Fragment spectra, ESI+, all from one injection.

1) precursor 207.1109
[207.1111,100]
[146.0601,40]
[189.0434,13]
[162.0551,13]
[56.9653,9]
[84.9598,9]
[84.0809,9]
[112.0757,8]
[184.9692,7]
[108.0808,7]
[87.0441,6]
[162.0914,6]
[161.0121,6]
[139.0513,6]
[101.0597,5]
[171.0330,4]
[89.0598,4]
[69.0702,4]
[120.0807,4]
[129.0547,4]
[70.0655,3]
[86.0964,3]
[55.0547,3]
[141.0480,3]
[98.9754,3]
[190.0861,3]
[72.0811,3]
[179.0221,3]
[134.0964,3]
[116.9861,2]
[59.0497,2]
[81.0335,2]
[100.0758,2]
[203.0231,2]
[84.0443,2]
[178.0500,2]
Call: Ion formula probably C9H16N2NaO2+. Another ion of the same compound would help confirm this. RT = 36 s

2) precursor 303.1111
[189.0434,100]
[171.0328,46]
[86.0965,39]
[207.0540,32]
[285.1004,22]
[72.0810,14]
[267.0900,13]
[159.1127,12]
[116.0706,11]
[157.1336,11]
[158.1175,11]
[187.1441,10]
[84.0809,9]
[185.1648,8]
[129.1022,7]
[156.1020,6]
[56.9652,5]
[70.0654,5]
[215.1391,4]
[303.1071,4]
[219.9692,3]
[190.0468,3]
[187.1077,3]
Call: Precursor loses H2O to 285.1004, 2 H2O to 267.0900. Small ions: 158.1175 C8H16NO2+, 157.1336 C8H17N2O+, 156.1020 C8H14NO2+, 116.0706 C5H10NO2+, 86.0965 C5H12N+, 84.0809 C5H10N+, 72.0810 C4H10N+. No confident formula. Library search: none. RT = 36 s

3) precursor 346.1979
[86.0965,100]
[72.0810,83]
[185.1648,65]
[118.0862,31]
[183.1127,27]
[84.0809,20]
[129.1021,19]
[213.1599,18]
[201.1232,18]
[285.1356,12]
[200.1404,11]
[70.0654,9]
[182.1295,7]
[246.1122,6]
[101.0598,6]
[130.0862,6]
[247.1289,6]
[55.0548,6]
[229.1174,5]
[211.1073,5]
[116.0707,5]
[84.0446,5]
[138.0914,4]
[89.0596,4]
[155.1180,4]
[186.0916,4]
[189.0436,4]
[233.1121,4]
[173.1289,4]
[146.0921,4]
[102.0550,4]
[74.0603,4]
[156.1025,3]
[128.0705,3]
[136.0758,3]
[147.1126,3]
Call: C15H28N3O6+; most likely C15H27N3O6 as [M+H]+. No structure assigned. Likely class: Polypeptides. RT = 37 s.
Possible structures for C15H27N3O6 [M+H]+ (probability): 0.11 Val-Leu-Asp, CC(C)CC(NC(=O)C(N)C(C)C)C(=O)NC(CC(=O)O)C(=O)O | 0.05 Val-Ile-Asp, CCC(C)C(NC(=O)C(N)C(C)C)C(=O)NC(CC(=O)O)C(=O)O | 0.03 Leu-Val-Asp, CC(C)CC(N)C(=O)NC(C(=O)NC(CC(=O)O)C(=O)O)C(C)C | 0.81 not listed
Assigned peaks: m/z 55.0548 C4H7+ | m/z 70.0654 C4H8N+ | m/z 72.0810 C4H10N+ | m/z 84.0446 C4H6NO+ | m/z 84.0809 C5H10N+ | m/z 86.0965 C5H12N+ | m/z 89.0596 C4H9O2+ | m/z 101.0598 C5H9O2+ | m/z 116.0707 C5H10NO2+ | m/z 118.0862 C5H12NO2+ | m/z 129.1021 C6H13N2O+ | m/z 130.0862 C6H12NO2+ | m/z 138.0914 C8H12NO+ | m/z 155.1180 C8H15N2O+ loss of C7H13NO5 | m/z 182.1295 C9H16N3O+ loss of C6H12O5 | m/z 183.1127 C9H15N2O2+ loss of C6H13NO4 | m/z 185.1648 C10H21N2O+ loss of C5H7NO5 | m/z 201.1232 C9H17N2O3+ loss of C6H11NO3 | m/z 211.1073 C10H15N2O3+ loss of C5H13NO3 | m/z 213.1599 C11H21N2O2+ loss of C4H7NO4 | m/z 229.1174 C10H17N2O4+ loss of C5H11NO2 | m/z 246.1122 C14H16NO3+ loss of CH12N2O3 | m/z 247.1289 C10H19N2O5+ loss of C5H9NO

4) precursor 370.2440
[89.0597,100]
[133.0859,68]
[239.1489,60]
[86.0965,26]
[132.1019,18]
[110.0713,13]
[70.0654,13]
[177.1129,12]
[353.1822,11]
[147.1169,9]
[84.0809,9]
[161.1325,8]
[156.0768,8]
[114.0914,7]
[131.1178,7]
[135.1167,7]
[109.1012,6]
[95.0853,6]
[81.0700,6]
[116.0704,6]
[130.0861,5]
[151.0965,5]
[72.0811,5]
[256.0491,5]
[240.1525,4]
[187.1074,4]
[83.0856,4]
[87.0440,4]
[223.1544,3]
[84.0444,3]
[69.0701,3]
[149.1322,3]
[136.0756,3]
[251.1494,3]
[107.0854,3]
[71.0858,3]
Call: Ion formula probably C16H36NO8+. Another ion of the same compound would help confirm this. RT = 37 s.
Assigned peaks: m/z 70.0654 C4H8N+ | m/z 72.0811 C4H10N+ | m/z 81.0700 C6H9+ | m/z 84.0809 C5H10N+ | m/z 86.0965 C5H12N+ | m/z 89.0597 C4H9O2+ | m/z 95.0853 C7H11+ | m/z 109.1012 C8H13+ | m/z 114.0914 C6H12NO+ | m/z 116.0704 C5H10NO2+ | m/z 130.0861 C6H12NO2+ | m/z 132.1019 C6H14NO2+ | m/z 135.1167 C10H15+ | m/z 147.1169 C11H15+ | m/z 151.0965 C6H15O4+ | m/z 161.1325 C12H17+ | m/z 177.1129 C8H17O4+ loss of C8H19NO4 | m/z 239.1489 C10H23O6+ loss of C6H13NO2

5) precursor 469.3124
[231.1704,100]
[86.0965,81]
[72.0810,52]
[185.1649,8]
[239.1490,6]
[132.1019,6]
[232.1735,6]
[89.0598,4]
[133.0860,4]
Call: Small ions: 132.1019 C6H14NO2+, 86.0965 C5H12N+, 72.0810 C4H10N+. No confident formula. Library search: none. RT = 37 s

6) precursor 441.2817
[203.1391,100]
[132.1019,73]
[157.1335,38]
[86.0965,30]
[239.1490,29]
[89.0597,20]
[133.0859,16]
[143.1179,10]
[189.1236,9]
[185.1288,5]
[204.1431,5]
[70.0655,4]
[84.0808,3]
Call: Small ions: 157.1335 C8H17N2O+, 143.1179 C7H15N2O+, 132.1019 C6H14NO2+, 89.0597 C4H9O2+, 86.0965 C5H12N+. Candidate ion formulas, none certain: C20H37N6O5+, score 0.19. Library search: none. RT = 38 s

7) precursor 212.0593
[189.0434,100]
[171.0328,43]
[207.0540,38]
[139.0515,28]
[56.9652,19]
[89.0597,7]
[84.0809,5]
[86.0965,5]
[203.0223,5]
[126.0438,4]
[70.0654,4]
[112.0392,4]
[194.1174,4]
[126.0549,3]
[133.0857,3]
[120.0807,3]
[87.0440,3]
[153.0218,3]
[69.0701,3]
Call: Small ions: 89.0597 C4H9O2+, 86.0965 C5H12N+, 84.0809 C5H10N+. No confident formula. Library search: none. RT = 38 s

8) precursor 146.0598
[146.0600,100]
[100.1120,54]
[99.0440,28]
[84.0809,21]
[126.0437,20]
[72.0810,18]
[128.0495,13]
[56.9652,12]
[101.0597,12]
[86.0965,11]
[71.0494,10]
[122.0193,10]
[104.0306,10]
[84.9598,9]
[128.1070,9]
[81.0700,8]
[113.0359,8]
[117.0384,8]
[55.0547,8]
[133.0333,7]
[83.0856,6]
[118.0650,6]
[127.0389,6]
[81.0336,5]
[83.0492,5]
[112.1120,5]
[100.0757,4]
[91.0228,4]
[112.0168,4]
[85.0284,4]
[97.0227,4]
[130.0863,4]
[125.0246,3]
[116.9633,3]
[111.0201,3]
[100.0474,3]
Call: Ion formula probably C9H8NO+. Some main peaks are unassigned, so the spectrum may be mixed. RT = 39 s

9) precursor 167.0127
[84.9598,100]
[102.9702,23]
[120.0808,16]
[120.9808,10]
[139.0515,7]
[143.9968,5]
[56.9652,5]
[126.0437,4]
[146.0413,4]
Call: Reads as calcium adduct ion (CaC5H7N2O2+). RT = 39 s

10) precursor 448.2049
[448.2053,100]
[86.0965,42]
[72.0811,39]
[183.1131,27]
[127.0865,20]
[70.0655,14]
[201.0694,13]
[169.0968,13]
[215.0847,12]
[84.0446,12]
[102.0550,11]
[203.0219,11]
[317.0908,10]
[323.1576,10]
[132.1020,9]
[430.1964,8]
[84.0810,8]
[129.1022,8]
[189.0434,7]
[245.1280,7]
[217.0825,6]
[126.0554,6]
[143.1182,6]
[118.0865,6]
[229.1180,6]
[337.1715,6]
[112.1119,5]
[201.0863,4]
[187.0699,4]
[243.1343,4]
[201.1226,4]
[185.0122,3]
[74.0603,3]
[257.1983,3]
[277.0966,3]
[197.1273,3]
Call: Precursor loses H2O to 430.1964. Small ions: 143.1182 C7H15N2O+, 132.1020 C6H14NO2+, 126.0554 C6H8NO2+, 118.0865 C5H12NO2+, 112.1119 C7H14N+, 102.0550 C4H8NO2+, 86.0965 C5H12N+, 84.0810 C5H10N+, 84.0446 C4H6NO+, 74.0603 C3H8NO+, 72.0811 C4H10N+, 70.0655 C4H8N+. Candidate ion formulas, none certain: C20H31N3NaO7+, score 0.12. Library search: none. RT = 39 s

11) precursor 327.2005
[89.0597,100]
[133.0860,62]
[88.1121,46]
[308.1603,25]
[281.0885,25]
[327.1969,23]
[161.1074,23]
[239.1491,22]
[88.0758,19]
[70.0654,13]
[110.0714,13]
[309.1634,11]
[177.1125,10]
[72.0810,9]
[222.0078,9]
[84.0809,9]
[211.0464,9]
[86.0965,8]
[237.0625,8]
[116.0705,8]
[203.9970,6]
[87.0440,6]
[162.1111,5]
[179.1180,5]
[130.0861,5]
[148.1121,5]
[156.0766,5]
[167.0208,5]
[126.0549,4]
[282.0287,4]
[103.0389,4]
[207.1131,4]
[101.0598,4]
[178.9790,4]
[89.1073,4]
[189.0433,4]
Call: Small ions: 116.0705 C5H10NO2+, 89.0597 C4H9O2+, 88.1121 C5H14N+, 88.0758 C4H10NO+, 87.0440 C4H7O2+, 86.0965 C5H12N+, 84.0809 C5H10N+, 72.0810 C4H10N+, 70.0654 C4H8N+. No confident formula. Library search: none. RT = 39 s

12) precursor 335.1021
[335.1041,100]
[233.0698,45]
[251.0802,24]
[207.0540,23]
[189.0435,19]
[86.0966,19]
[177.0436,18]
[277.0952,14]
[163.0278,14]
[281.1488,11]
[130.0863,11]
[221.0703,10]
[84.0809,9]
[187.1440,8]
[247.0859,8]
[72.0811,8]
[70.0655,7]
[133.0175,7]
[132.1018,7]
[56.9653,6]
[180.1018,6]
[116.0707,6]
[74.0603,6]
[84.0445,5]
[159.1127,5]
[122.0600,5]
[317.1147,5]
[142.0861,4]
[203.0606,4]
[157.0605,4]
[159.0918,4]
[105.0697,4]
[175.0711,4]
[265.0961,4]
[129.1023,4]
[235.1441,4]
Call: Reads as metal adduct ion. RT = 40 s

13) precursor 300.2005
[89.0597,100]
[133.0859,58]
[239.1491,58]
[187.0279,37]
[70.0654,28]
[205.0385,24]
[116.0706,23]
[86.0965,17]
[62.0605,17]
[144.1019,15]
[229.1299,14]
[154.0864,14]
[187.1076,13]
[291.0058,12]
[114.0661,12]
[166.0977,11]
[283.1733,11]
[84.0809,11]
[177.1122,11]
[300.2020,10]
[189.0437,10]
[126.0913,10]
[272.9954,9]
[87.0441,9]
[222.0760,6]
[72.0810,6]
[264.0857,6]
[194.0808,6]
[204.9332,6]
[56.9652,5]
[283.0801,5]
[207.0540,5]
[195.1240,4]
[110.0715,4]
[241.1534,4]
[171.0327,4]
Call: Ion formula probably C12H30NO7+. This scan alone may not settle the call. RT = 40 s.
Possible structures for C12H26O7 [M+NH4]+ (probability): 0.27 Hexaethylene glycol, OCCOCCOCCOCCOCCOCCO | 0.03 COC(COCCOCCOCC(OC)OC)OC | 0.70 not listed
Assigned peaks: m/z 62.0605 C2H8NO+ | m/z 70.0654 C4H8N+ | m/z 72.0810 C4H10N+ | m/z 84.0809 C5H10N+ | m/z 86.0965 C5H12N+ | m/z 87.0441 C4H7O2+ | m/z 89.0597 C4H9O2+ | m/z 116.0706 C5H10NO2+ loss of C7H20O5 | m/z 126.0913 C7H12NO+ loss of C5H18O6 | m/z 144.1019 C7H14NO2+ loss of C5H16O5 | m/z 154.0864 C8H12NO2+ loss of C4H18O5 | m/z 239.1491 C10H23O6+ loss of C2H7NO | m/z 300.2020 C12H30NO7+ precursor

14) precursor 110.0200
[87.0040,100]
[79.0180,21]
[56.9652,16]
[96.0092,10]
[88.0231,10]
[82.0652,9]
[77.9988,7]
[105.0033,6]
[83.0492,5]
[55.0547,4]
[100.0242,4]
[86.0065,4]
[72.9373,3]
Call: Reads as magnesium adduct ion (MgC2H4N3O+). This scan alone may not settle the call. RT = 40 s

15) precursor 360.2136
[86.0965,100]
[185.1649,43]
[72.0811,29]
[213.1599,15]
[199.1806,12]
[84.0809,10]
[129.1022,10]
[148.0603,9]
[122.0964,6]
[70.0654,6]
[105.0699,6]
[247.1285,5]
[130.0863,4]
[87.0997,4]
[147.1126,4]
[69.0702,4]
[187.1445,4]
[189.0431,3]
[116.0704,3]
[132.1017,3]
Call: Tentatively Leu-Val-Glu, CC(C)CC(N)C(=O)NC(C(=O)NC(CCC(=O)O)C(=O)O)C(C)C or a related isomer (C16H29N3O6, [M+H]+). RT = 41 s.
Possible structures for C16H29N3O6 [M+H]+ (probability): 0.08 Leu-Val-Glu, CC(C)CC(N)C(=O)NC(C(=O)NC(CCC(=O)O)C(=O)O)C(C)C | 0.06 Val-Leu-Glu, CC(C)CC(NC(=O)C(N)C(C)C)C(=O)NC(CCC(=O)O)C(=O)O | 0.86 not listed
Assigned peaks: m/z 70.0654 C4H8N+ | m/z 72.0811 C4H10N+ | m/z 84.0809 C5H10N+ | m/z 86.0965 C5H12N+ | m/z 105.0699 C8H9+ | m/z 122.0964 C8H12N+ | m/z 129.1022 C6H13N2O+ | m/z 130.0863 C6H12NO2+ | m/z 148.0603 C5H10NO4+ | m/z 185.1649 C10H21N2O+ loss of C6H9NO5 | m/z 199.1806 C11H23N2O+ loss of C5H7NO5 | m/z 213.1599 C11H21N2O2+ loss of C5H9NO4 | m/z 247.1285 C10H19N2O5+ loss of C6H11NO

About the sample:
Organism or sample type: Homo sapiens
Mass spectrometer: Q Exactive
Study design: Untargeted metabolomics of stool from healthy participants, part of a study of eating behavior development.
Sample metadata: material: stool; extract: ethanol-water (9:1); clinical group: healthy; method: C18 RP-UHPLC, Q Exactive, positive mode
Data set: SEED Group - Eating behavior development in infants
